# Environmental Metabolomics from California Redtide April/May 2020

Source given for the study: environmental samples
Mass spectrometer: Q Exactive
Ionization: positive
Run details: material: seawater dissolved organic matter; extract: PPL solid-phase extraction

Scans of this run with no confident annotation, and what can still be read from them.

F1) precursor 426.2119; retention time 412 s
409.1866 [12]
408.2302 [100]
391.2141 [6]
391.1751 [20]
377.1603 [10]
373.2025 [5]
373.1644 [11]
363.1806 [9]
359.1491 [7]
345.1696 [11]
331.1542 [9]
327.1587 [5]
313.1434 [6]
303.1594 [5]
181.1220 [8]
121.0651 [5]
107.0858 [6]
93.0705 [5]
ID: Likely formula C21H28O8 ([M+NH4]+, ion C21H32NO8+). Much of the strong signal is not assigned to this ion.

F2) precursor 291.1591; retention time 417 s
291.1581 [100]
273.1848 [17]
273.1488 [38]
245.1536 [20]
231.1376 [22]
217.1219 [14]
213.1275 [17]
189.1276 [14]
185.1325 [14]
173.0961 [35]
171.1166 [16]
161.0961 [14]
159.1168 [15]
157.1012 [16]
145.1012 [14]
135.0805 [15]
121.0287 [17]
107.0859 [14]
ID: Neutral losses: H2O to 273.1488, CH2O2 to 245.1536, C5H8O4 to 159.1168. By mass alone: 107.0859 C8H11+. No formula scored well. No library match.

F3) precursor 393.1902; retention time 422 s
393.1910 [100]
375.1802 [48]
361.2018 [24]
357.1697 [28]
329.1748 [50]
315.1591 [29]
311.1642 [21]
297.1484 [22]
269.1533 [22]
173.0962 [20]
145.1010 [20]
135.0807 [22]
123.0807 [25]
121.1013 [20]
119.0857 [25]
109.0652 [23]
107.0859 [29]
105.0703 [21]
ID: Likely formula C21H28O7 ([M+H]+, ion C21H29O7+). Likely class: Prenol lipids.
Peak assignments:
105.0703: C8H9+
107.0859: C8H11+
109.0652: C7H9O+
119.0857: C9H11+
173.0962: C12H13O+
393.1910: precursor

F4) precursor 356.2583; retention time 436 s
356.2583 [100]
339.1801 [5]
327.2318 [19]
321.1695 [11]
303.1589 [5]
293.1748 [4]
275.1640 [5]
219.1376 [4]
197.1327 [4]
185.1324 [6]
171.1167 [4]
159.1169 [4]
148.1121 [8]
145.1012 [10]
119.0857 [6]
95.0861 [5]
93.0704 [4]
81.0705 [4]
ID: By mass alone: 159.1169 C12H15+, 148.1121 C10H14N+, 119.0857 C9H11+, 95.0861 C7H11+, 93.0704 C7H9+, 81.0705 C6H9+. No formula scored well. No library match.

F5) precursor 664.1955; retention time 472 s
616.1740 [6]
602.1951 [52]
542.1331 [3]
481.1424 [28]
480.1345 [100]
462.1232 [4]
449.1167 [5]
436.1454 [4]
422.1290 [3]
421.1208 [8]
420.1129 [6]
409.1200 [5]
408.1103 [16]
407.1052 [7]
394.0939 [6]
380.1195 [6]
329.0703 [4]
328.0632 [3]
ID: Formula candidates: C33H34N3O10S+ (96% of fragment height). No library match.

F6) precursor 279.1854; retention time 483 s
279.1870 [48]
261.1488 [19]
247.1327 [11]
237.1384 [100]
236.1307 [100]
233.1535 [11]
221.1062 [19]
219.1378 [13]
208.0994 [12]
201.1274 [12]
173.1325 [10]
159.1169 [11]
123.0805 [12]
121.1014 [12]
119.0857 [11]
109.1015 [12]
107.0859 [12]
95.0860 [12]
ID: Neutral losses: C3H6 to 237.1384. By mass alone: 159.1169 C12H15+, 119.0857 C9H11+, 109.1015 C8H13+, 107.0859 C8H11+, 95.0860 C7H11+. No formula scored well. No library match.

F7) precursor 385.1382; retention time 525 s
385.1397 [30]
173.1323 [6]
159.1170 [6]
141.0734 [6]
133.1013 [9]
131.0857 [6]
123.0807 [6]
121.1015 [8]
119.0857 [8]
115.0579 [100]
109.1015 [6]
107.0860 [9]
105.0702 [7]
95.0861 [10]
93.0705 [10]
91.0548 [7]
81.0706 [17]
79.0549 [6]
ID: By mass alone: 159.1170 C12H15+, 131.0857 C10H11+, 119.0857 C9H11+, 109.1015 C8H13+, 107.0860 C8H11+, 105.0702 C8H9+, 95.0861 C7H11+, 93.0705 C7H9+, 91.0548 C7H7+, 81.0706 C6H9+, 79.0549 C6H7+. Formula candidates: C23H26ClOS+ (92% of fragment height). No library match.

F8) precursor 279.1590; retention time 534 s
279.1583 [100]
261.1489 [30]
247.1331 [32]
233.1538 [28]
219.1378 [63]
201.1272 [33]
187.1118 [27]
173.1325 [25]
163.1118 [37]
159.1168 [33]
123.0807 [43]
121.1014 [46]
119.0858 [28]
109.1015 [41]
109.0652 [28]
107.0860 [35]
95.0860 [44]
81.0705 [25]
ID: Neutral losses: H2O to 261.1489, CH4O to 247.1331, CH2O2 to 233.1538, C2H4O2 to 219.1378. By mass alone: 173.1325 C13H17+, 163.1118 C11H15O+, 119.0858 C9H11+, 109.1015 C8H13+, 109.0652 C7H9O+, 107.0860 C8H11+, 95.0860 C7H11+, 81.0705 C6H9+. No formula scored well. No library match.

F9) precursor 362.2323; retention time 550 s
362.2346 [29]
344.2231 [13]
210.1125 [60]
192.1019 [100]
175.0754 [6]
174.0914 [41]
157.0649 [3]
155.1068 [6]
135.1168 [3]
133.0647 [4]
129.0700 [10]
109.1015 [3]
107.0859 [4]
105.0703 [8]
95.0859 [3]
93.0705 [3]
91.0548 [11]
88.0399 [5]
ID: Likely formula C21H31NO4 ([M+H]+, ion C21H32NO4+).
Peak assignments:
88.0399: C3H6NO2+
91.0548: C7H7+
105.0703: C8H9+
129.0700: C10H9+
155.1068: C9H15O2+
174.0914: C11H12NO+
175.0754: C11H11O2+
192.1019: C11H14NO2+
210.1125: C11H16NO3+
344.2231: C21H30NO3+ loss of H2O
362.2346: precursor

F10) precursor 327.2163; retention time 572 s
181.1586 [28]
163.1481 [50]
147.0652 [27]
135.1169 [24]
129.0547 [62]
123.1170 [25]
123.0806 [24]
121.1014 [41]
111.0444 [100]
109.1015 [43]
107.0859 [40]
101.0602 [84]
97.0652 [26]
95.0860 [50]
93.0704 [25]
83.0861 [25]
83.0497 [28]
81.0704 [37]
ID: Best ion formula, uncertain: C18H31O5+.
Peak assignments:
81.0704: C6H9+
83.0497: C5H7O+
83.0861: C6H11+
93.0704: C7H9+
95.0860: C7H11+
97.0652: C6H9O+
101.0602: C5H9O2+
107.0859: C8H11+
109.1015: C8H13+
111.0444: C6H7O2+
123.1170: C9H15+
129.0547: C6H9O3+
135.1169: C10H15+
147.0652: C6H11O4+
163.1481: C12H19+
181.1586: C12H21O+

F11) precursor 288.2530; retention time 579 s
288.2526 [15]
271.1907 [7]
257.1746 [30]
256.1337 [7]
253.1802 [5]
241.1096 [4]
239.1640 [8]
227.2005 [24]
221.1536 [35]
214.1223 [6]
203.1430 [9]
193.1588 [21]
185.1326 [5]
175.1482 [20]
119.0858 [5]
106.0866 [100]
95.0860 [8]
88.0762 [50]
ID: Tentatively Lauryl diethanolamide, CCCCCCCCCCCC(=O)N(CCO)CCO or a related isomer (C16H33NO3, [M+H]+). The call may need more than this one scan.
Ranked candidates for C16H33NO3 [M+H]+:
Lauryl diethanolamide, CCCCCCCCCCCC(=O)N(CCO)CCO: 0.51
not listed: 0.49
Peak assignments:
88.0762: C4H10NO+
95.0860: C7H11+
106.0866: C4H12NO2+
119.0858: C9H11+
175.1482: C13H19+
193.1588: C13H21O+ loss of C3H13NO2
227.2005: C14H27O2+ loss of C2H7NO
288.2526: precursor

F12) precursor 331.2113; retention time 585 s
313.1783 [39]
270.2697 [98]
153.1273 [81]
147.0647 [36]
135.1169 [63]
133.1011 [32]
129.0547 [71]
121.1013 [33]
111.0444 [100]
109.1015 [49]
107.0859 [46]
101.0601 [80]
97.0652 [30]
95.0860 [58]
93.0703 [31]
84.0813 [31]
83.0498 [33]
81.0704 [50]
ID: By mass alone: 135.1169 C10H15+, 129.0547 C6H9O3+, 111.0444 C6H7O2+, 109.1015 C8H13+, 107.0859 C8H11+, 101.0601 C5H9O2+, 97.0652 C6H9O+, 95.0860 C7H11+, 93.0703 C7H9+, 84.0813 C5H10N+, 83.0498 C5H7O+, 81.0704 C6H9+. No formula scored well. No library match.

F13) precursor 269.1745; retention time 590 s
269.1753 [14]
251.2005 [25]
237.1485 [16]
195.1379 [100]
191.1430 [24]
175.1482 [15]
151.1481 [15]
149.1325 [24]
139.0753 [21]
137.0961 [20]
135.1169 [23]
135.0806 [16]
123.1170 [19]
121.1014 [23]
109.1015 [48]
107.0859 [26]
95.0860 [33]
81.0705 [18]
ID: Likely formula C15H24O4 ([M+H]+, ion C15H25O4+).
Peak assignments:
81.0705: C6H9+
95.0860: C7H11+
107.0859: C8H11+
109.1015: C8H13+
123.1170: C9H15+
135.1169: C10H15+
137.0961: C9H13O+
139.0753: C8H11O2+
149.1325: C11H17+
151.1481: C11H19+
175.1482: C13H19+ loss of C2H6O4
191.1430: C13H19O+ loss of C2H6O3
195.1379: C12H19O2+ loss of C3H6O2
237.1485: C14H21O3+ loss of CH4O
269.1753: precursor

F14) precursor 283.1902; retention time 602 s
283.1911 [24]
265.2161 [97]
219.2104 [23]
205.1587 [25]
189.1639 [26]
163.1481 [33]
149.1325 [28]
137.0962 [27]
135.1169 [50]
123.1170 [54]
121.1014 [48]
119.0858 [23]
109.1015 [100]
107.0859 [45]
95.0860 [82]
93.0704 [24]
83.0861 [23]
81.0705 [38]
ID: Likely formula C16H26O4 ([M+H]+, ion C16H27O4+).
Peak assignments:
81.0705: C6H9+
83.0861: C6H11+
93.0704: C7H9+
95.0860: C7H11+
107.0859: C8H11+
109.1015: C8H13+
119.0858: C9H11+
123.1170: C9H15+
135.1169: C10H15+
137.0962: C9H13O+
149.1325: C11H17+
163.1481: C12H19+
189.1639: C14H21+ loss of C2H6O4
205.1587: C14H21O+ loss of C2H6O3
283.1911: precursor

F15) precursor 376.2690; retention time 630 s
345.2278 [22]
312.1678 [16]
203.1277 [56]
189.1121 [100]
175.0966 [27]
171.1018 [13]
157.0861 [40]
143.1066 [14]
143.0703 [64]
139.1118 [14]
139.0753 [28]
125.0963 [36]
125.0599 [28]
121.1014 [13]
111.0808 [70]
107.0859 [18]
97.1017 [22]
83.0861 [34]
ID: Likely formula C19H34O6 ([M+NH4]+, ion C19H38NO6+).
Peak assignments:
83.0861: C6H11+
97.1017: C7H13+
107.0859: C8H11+
111.0808: C7H11O+
125.0599: C7H9O2+
125.0963: C8H13O+
139.0753: C8H11O2+
139.1118: C9H15O+
143.0703: C7H11O3+
143.1066: C8H15O2+
157.0861: C8H13O3+
171.1018: C9H15O3+
175.0966: C8H15O4+
189.1121: C9H17O4+
203.1277: C10H19O4+
345.2278: C18H33O6+ loss of CH5N

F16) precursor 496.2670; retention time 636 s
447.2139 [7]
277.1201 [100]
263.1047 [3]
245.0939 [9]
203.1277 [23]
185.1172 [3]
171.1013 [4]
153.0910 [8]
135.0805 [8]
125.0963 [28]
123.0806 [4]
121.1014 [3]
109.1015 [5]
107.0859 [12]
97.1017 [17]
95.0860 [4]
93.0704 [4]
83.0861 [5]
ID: Likely formula C23H39ClO8 ([M+NH4]+, ion C23H43ClNO8+). Likely class: Carboxylic acids and derivatives.
Peak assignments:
83.0861: C6H11+
97.1017: C7H13+
107.0859: C8H11+
109.1015: C8H13+
125.0963: C8H13O+
153.0910: C9H13O2+
203.1277: C10H19O4+
245.0939: C12H18ClO3+
277.1201: C13H22ClO4+

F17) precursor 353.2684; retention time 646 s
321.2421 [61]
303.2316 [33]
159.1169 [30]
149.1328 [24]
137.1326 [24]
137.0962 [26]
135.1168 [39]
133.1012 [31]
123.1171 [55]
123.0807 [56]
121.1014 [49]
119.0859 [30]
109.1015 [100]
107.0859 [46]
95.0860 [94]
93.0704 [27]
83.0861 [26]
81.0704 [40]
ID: Likely formula C21H36O4 ([M+H]+, ion C21H37O4+).
Peak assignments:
81.0704: C6H9+
83.0861: C6H11+
93.0704: C7H9+
95.0860: C7H11+
107.0859: C8H11+
109.1015: C8H13+
119.0859: C9H11+
123.1171: C9H15+
135.1168: C10H15+
137.0962: C9H13O+
137.1326: C10H17+
149.1328: C11H17+
159.1169: C12H15+

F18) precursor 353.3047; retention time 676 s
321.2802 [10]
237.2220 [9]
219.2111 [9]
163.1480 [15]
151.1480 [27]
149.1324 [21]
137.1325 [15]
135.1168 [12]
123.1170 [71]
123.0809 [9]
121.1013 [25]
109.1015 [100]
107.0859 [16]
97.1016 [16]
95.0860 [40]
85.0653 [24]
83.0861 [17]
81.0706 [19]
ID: Likely formula C22H40O3 ([M+H]+, ion C22H41O3+).
Peak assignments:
81.0706: C6H9+
83.0861: C6H11+
85.0653: C5H9O+
95.0860: C7H11+
97.1016: C7H13+
107.0859: C8H11+
109.1015: C8H13+
123.1170: C9H15+
135.1168: C10H15+
137.1325: C10H17+
149.1324: C11H17+
151.1480: C11H19+
163.1480: C12H19+
219.2111: C16H27+
237.2220: C16H29O+
321.2802: C21H37O2+ loss of CH4O

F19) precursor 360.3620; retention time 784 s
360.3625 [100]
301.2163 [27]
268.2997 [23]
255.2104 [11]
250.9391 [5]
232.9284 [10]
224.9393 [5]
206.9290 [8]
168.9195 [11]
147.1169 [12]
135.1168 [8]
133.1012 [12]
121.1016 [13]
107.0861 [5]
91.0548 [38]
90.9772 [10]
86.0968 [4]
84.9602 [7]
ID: Likely formula C25H46N ([M]+, ion C25H46N+).
